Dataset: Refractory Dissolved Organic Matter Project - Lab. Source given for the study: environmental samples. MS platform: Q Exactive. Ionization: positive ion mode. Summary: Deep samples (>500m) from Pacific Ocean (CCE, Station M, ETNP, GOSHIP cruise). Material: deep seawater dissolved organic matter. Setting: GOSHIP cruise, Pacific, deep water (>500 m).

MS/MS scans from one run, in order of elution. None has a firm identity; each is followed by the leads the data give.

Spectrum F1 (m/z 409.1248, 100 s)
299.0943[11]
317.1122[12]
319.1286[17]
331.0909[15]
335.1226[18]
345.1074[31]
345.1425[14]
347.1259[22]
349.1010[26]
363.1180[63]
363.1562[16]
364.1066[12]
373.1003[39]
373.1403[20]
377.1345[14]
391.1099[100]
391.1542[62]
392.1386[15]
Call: Precursor loses CH2O2 to 363.1180, CH2O2 + H2O to 345.1074. Formula: undetermined. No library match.

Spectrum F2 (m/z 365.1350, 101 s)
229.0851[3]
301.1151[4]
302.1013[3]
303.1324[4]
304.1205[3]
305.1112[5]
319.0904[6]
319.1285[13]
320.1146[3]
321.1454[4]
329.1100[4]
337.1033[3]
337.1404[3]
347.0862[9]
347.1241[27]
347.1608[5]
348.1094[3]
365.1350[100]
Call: Precursor loses H2O to 347.1241, CO to 337.1404, CO2 to 321.1454, CH2O2 to 319.1285. Formula: undetermined. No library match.

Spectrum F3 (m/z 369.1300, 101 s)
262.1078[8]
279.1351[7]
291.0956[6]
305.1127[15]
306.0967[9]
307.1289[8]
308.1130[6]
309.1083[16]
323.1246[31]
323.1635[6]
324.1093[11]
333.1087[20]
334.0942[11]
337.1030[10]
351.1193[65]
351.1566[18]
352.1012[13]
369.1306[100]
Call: Precursor loses H2O to 351.1193, 2 H2O to 333.1087, CH2O2 to 323.1246, C2H4O2 to 309.1083. Formula: undetermined. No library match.

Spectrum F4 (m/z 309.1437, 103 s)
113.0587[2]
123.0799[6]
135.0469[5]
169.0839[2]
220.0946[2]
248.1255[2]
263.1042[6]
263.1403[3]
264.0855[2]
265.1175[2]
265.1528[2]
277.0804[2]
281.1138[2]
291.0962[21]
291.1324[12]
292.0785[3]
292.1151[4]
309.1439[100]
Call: Composition C15H21N2O5+; not identified further. This scan alone may not settle the call.

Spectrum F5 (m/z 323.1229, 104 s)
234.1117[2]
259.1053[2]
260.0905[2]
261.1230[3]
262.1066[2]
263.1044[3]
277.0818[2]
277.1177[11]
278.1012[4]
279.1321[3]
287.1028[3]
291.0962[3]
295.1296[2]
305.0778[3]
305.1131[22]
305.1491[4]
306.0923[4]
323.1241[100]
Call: Composition C15H19N2O6+; not identified further.

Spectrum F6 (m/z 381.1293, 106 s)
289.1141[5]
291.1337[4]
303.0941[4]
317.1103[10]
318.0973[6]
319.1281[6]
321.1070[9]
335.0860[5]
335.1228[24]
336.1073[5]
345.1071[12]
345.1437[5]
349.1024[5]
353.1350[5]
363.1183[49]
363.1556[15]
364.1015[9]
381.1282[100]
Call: Reads as metal adduct ion. (p = 0.64)

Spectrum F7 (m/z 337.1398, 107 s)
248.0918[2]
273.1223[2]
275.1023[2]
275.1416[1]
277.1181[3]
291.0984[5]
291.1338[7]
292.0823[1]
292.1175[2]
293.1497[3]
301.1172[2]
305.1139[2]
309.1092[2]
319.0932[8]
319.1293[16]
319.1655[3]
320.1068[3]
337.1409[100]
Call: Precursor loses H2O to 319.1293, CH2O2 to 291.1338, C2H6O to 291.0984, C2H4O2 to 277.1181. Formula: undetermined. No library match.

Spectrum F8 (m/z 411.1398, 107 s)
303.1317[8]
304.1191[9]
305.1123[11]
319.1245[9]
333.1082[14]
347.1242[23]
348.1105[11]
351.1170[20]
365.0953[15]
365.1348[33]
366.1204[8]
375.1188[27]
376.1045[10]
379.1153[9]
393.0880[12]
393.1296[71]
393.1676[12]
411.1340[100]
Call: Precursor loses H2O to 393.1296, 2 H2O to 375.1188, CH2O2 to 365.1348, CH2O2 + H2O to 347.1242. Formula candidates: C19H27N2O4S2+ (score 0.61, explains 54%). Top candidate: [M+H]+ of C19H26N2O4S2. Under C19H27N2O4S2+: assigned ions: 393.1296 C19H25N2O3S2+, 375.1188 C19H23N2O2S2+, 365.1348 C18H25N2O2S2+, 351.1170 C17H23N2O2S2+, 347.1242 C18H23N2OS2+, 333.1082 C17H21N2OS2+, 305.1123 C16H21N2S2+, 303.1317 C16H19N2O4+. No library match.

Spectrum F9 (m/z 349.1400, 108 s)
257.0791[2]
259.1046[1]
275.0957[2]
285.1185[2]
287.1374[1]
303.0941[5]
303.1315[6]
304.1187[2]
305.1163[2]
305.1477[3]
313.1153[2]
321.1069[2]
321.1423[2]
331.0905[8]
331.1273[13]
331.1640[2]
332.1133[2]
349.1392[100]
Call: Precursor loses NH3 to 332.1133, CH3NO to 304.1187. Formula: undetermined. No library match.

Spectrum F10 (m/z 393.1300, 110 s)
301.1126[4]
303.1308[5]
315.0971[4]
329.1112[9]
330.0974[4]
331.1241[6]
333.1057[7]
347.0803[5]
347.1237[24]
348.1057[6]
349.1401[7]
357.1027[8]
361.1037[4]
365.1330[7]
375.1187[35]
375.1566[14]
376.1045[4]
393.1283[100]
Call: Precursor loses H2O to 375.1187, CH4O to 361.1037, CO2 to 349.1401, CH2O2 to 347.1237. Formula: undetermined. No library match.

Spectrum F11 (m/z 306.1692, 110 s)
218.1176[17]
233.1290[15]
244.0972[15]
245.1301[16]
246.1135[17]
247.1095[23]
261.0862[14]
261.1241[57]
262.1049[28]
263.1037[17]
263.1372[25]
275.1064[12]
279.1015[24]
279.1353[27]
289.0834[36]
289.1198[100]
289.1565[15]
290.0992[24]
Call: Ion formula probably C17H24NO4+. This scan alone may not settle the call. Much of the strong signal is not assigned to this ion.

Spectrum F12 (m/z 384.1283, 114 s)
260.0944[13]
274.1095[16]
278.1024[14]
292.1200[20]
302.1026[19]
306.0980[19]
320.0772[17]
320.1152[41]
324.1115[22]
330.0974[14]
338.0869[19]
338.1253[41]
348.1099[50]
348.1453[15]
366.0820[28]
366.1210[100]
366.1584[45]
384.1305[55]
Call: Precursor loses C2H6O to 338.0869. Formula: undetermined. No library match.

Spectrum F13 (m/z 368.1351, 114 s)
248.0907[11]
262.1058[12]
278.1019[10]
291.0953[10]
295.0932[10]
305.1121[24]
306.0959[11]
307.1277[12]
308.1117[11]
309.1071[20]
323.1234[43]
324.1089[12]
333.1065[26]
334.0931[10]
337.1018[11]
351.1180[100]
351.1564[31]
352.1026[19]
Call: Reads as metal adduct ion. (p = 0.70)

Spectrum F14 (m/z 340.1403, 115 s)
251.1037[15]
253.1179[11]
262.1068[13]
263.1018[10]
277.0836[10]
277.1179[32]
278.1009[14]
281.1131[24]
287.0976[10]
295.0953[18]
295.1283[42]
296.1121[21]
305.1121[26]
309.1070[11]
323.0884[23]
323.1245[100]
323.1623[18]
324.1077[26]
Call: Formula: undetermined. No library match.

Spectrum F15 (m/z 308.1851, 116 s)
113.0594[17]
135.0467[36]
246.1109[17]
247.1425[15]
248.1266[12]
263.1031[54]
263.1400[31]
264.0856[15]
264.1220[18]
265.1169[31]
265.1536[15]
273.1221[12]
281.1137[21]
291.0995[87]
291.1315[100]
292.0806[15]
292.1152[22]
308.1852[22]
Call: Reads as metal adduct ion. (p = 0.80)

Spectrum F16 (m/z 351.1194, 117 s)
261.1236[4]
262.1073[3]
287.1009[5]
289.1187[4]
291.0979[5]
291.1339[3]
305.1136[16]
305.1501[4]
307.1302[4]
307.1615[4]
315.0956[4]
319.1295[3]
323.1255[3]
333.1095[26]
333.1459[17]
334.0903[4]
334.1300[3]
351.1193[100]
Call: Precursor loses CO2 to 307.1302, CH2O2 to 305.1136, C2H4O2 to 291.0979. Formula: undetermined. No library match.

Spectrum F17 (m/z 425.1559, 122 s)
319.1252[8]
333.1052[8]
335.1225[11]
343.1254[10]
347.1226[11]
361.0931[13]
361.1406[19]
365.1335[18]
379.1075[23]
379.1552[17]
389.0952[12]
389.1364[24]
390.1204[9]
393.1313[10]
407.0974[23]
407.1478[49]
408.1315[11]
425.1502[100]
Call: Precursor loses C2H4O2 to 365.1335. Formula: undetermined. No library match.

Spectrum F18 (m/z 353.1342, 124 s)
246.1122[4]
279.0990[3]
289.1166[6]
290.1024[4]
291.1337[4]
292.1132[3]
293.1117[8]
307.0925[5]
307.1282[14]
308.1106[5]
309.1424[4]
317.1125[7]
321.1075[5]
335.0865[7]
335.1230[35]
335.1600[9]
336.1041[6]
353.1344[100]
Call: Precursor loses H2O to 335.1230, 2 H2O to 317.1125, CH2O2 to 307.1282, C2H4O2 to 293.1117. Formula candidates: C16H21N2O7+ (score 0.78, explains 60%). Top candidate: [M+H]+ of C16H20N2O7. Under C16H21N2O7+: peaks explained: 335.1230 C16H19N2O6+, 321.1075 C15H17N2O6+, 317.1125 C16H17N2O5+, 309.1424 C15H21N2O5+, 308.1106 C15H18NO6+, 307.1282 C15H19N2O5+, 293.1117 C14H17N2O5+, 289.1166 C15H17N2O4+, 246.1122 C14H16NO3+. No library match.

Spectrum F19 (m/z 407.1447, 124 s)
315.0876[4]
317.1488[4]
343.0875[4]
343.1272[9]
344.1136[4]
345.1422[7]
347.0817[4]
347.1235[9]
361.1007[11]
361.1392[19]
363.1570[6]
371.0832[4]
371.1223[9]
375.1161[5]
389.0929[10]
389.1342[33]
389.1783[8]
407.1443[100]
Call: Precursor loses H2O to 389.1342, 2 H2O to 371.1223, CH2O2 to 361.1392, CH2O2 + H2O to 343.1272. Formula: undetermined. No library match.

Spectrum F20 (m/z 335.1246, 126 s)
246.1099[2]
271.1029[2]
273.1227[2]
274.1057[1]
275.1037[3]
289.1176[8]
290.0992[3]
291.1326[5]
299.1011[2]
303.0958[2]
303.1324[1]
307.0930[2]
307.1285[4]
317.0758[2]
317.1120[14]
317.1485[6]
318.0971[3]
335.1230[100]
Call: Precursor loses NH3 to 318.0971, CO to 307.1285, CH2O2 to 289.1176, C2H4O2 to 275.1037. Formula: undetermined. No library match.

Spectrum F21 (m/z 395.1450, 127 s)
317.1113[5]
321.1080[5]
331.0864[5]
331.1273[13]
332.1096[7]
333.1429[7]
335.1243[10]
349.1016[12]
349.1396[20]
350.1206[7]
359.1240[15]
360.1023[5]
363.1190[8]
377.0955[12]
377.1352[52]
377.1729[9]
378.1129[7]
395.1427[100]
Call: Precursor loses 2 H2O to 359.1240, CH2O2 to 349.1396, C2H6O to 349.1016, CH2O2 + H2O to 331.1273. Formula: undetermined. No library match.

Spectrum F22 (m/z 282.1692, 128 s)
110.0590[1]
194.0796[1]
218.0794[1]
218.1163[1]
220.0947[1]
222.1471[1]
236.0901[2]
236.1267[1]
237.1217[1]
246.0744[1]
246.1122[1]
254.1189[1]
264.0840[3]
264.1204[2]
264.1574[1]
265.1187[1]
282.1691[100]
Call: Ion formula probably C15H24NO4+.

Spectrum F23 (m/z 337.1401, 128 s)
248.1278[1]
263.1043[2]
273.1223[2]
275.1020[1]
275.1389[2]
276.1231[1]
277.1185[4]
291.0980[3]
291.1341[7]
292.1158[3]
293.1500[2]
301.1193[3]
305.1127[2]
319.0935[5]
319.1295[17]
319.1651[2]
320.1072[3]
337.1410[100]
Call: Ion formula probably C19H22NaO4+. May be an in-source fragment. (p = 0.56).
Peak assignments: 275.1389 C18H20NaO+ (CH2O3 lost); 277.1185 C17H18NaO2+ (C2H4O2 lost); 291.0980 C17H16NaO3+ (C2H6O lost); 291.1341 C18H20NaO2+ (CH2O2 lost); 293.1500 C18H22NaO2+ (CO2 lost); 305.1127 C18H18NaO3+ (CH4O lost); 319.1295 C19H20NaO3+ (H2O lost); 337.1410 C19H22NaO4+ (precursor)

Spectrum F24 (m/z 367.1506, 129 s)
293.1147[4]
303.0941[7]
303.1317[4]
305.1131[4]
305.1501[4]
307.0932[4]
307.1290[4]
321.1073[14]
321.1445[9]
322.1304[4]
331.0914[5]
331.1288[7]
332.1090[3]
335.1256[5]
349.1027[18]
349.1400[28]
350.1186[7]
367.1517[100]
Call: Precursor loses H2O to 349.1400, 2 H2O to 331.1288, CH2O2 to 321.1445, C2H6O to 321.1073. Formula: undetermined. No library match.

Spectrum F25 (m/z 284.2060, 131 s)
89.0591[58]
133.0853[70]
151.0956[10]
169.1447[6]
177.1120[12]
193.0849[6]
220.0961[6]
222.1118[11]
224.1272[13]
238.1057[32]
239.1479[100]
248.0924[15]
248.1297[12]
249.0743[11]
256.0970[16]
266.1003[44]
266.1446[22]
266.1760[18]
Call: Likely formula C12H26O6 ([M+NH4]+, ion C12H30NO6+). Likely class: Organooxygen compounds. (p = 0.89).
Chance of each structure for C12H26O6 [M+NH4]+: 3,6,9,12,15-Pentaoxaheptadecan-1-ol, CCOCCOCCOCCOCCOCCO, p=0.41; not listed, p=0.59
Peak assignments: 89.0591 C4H9O2+; 133.0853 C6H13O3+; 151.0956 C6H15O4+; 239.1479 C10H23O6+ (C2H7N lost)
